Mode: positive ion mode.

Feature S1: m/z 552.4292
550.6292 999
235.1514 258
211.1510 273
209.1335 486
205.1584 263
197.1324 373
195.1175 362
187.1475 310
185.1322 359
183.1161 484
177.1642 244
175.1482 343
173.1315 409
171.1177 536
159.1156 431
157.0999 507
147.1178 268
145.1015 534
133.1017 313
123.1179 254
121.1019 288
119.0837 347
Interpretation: Low-mass fragments fit 173.1315 C13H17+, 145.1015 C11H13+, 133.1017 C10H13+. It comes off at 9.8 min.

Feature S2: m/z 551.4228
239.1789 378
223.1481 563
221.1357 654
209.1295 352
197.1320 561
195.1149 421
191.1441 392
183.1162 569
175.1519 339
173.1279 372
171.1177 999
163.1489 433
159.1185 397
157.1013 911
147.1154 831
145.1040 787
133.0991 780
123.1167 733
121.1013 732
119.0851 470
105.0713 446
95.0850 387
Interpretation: Ion formula probably C40H55O+. It comes off at 9.8 min.

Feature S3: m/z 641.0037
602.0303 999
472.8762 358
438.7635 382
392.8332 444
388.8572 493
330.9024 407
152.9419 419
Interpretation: Likely inorganic or metal-containing ion. It comes off at 13.8 min.

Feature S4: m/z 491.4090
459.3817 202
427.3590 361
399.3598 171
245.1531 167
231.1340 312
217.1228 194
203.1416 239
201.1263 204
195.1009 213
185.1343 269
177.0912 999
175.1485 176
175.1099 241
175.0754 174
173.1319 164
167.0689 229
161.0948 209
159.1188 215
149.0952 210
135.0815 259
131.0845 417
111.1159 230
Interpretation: Losses from the precursor: CH4O to 459.3817. Low-mass fragments fit 173.1319 C13H17+. It comes off at 9.9 min.

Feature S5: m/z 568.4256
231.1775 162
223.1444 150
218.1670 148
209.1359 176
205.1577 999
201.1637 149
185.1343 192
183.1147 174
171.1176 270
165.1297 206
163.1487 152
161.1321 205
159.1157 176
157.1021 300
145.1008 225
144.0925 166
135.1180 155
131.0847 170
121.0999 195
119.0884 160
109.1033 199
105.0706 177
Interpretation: Low-mass fragments fit 163.1487 C12H19+, 161.1321 C12H17+, 145.1008 C11H13+, 131.0847 C10H11+. It comes off at 9.8 min.

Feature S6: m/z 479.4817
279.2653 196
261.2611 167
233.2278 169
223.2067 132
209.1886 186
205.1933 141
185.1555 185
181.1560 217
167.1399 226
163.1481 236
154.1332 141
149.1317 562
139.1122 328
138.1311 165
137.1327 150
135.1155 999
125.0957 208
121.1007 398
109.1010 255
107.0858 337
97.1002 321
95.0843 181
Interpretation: Low-mass fragments fit 163.1481 C12H19+, 154.1332 C8H16N3+, 149.1317 C11H17+, 139.1122 C9H15O+, 137.1327 C10H17+, 121.1007 C9H13+, 109.1010 C8H13+, 107.0858 C8H11+. It comes off at 10.0 min.

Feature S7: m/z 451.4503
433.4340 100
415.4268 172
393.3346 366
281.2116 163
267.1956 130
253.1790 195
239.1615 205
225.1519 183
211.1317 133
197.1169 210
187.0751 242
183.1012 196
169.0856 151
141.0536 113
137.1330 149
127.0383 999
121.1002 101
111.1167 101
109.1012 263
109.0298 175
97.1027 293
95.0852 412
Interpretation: Ion formula probably C30H59O2+. Some main peaks are unassigned, so the spectrum may be mixed. It comes off at 8.8 min.

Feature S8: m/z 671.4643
668.5801 73
575.5045 80 C37H67O4+ (HO4P lost)
574.4883 356
573.4880 999 C37H65O4+ (H3PO4 lost)
335.2530 165
317.2483 156 C21H33O2+
314.2844 71
313.2723 232 C19H37O3+
262.2209 158
261.2199 323 C18H29O+
243.2070 147
239.2319 225
191.1733 83
187.1491 67
159.1137 87
155.0091 303
145.0995 146
136.1211 69
133.1015 99 C10H13+
123.1119 78
109.1015 146 C8H13+
95.0854 205 C7H11+
Interpretation: Probably PA 34:3, C37H67O8P, as [M+H]+. Another ion of the same compound would help confirm this. It comes off at 10.5 min.

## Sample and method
Organism: Acer (maple)
Mass spectrometer: maXis
Study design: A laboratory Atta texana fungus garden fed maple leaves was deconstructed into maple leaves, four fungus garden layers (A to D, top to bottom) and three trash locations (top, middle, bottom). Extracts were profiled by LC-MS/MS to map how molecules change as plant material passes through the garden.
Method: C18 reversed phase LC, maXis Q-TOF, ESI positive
Material: maple leaves
Extract: dichloromethane-methanol (2:1)
Study: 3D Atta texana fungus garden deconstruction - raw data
